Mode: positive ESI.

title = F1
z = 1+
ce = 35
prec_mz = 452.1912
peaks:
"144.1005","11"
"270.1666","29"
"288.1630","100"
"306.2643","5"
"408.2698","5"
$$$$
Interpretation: No annotation. Retention 39.7 min.

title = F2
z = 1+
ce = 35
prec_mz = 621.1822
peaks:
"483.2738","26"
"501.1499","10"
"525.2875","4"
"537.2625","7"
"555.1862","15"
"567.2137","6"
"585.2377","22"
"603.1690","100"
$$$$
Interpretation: Formula candidates: C27H33ClF3N2O9+ 1.00. If right, neutral C27H32ClF3N2O9, [M+H]+. Under C27H33ClF3N2O9+: main product ions: 603.1690 C27H31ClF3N2O8+, 567.2137 C27H33F2N2O9+. Retention 39.9 min.

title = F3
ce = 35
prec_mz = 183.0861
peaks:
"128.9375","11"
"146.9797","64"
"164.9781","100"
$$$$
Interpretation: Likely inorganic or metal-containing ion. (p = 0.80). Retention 40.8 min.

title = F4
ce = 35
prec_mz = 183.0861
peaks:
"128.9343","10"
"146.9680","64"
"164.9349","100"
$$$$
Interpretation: Ion formula probably C6H15O6+. Some main peaks are unassigned, so the spectrum may be mixed. Retention 40.8 min.

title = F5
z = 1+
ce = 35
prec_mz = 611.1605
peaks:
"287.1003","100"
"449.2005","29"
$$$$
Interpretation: Ion formula probably C27H31O16+. A better scan would help confirm this. Some main peaks are unassigned, so the spectrum may be mixed. Retention 41.4 min.

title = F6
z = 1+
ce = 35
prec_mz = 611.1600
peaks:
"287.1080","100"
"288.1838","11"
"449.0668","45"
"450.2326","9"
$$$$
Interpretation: Ion formula probably C27H31O16+. A better scan would help confirm this. (p = 0.88). Retention 41.4 min.

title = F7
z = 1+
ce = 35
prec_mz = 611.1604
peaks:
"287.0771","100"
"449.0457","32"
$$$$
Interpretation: Ion formula probably C27H31O16+. A better scan would help confirm this. (p = 0.88). Retention 41.5 min.

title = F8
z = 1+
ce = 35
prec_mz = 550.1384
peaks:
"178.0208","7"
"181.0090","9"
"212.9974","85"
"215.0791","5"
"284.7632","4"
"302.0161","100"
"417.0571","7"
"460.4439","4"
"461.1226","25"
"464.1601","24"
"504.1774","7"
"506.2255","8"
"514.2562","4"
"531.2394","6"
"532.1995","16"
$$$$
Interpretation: Unknown. Retention 41.5 min.

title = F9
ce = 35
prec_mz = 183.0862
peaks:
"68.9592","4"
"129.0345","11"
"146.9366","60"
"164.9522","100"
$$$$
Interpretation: Ion formula probably C6H15O6+. Some main peaks are unassigned, so the spectrum may be mixed. Retention 41.5 min.

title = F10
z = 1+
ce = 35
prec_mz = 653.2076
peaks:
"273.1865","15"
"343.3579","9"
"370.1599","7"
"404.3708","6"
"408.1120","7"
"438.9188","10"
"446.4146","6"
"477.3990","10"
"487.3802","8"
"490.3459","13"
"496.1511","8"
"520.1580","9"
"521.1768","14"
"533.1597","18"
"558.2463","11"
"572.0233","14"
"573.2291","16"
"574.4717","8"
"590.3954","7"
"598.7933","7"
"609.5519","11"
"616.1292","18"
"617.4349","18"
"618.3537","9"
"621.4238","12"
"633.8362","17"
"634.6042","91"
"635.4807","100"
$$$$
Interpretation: Ion formula probably C30H37O16+. Some main peaks are unassigned, so the spectrum may be mixed. Retention 41.8 min.

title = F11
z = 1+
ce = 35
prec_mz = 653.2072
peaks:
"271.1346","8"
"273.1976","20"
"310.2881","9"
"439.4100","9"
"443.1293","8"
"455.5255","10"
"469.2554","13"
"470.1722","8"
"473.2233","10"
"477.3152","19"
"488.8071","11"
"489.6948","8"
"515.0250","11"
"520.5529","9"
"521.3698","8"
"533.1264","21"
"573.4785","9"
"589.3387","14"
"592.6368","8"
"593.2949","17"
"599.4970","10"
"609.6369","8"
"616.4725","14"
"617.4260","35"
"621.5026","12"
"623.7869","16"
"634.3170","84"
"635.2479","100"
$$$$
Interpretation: Ion formula probably C30H37O16+. A better scan would help confirm this. Some main peaks are unassigned, so the spectrum may be mixed. Retention 41.8 min.

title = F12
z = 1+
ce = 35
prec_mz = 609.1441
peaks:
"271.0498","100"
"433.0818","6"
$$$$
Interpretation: Ion formula probably C27H29O16+. A better scan would help confirm this. Some main peaks are unassigned, so the spectrum may be mixed. Retention 42.0 min.

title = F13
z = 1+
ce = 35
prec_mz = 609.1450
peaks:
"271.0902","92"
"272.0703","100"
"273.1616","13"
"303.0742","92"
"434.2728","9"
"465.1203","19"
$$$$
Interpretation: Ion formula probably C27H29O16+. A better scan would help confirm this. Some main peaks are unassigned, so the spectrum may be mixed. Retention 42.1 min.

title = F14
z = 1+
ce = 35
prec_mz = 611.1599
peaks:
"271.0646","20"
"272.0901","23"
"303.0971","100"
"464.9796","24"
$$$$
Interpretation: Ion formula probably C27H31O16+. A better scan would help confirm this. Some main peaks are unassigned, so the spectrum may be mixed. Retention 42.1 min.

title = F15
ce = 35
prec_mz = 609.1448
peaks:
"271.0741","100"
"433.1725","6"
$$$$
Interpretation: Ion formula C27H29O16+; adduct and structure open. A better scan would help confirm this. Retention 42.1 min.

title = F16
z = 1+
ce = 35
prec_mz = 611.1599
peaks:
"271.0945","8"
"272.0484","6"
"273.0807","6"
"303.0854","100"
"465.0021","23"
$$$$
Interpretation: Ion formula probably C27H31O16+. A better scan would help confirm this. (p = 0.89). Retention 42.1 min.

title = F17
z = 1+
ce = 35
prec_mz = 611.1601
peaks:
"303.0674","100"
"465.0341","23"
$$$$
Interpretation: Ion formula C27H31O16+; adduct and structure open. A better scan would help confirm this. Retention 42.2 min.

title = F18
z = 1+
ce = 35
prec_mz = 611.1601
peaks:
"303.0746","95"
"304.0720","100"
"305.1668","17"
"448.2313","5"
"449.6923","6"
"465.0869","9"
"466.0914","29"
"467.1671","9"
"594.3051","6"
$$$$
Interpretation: Ion formula C27H31O16+; adduct and structure open. A better scan would help confirm this. (p = 0.93). Retention 42.2 min.

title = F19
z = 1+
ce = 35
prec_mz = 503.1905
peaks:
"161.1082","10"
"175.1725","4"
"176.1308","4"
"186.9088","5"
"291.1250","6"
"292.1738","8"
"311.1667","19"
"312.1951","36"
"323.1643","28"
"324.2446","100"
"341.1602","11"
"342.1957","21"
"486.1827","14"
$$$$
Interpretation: Not annotated. Retention 42.8 min.

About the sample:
Listed for the study as a whole: Petroselinum crispum, blank sample
Instrument: LTQ-FT (Thermo Fisher Scientific)
Run details: tissue: shoot; cultivar: Paramount; organism: Petroselinum crispum
Data set: LC-MS analysis of parsley
Accession: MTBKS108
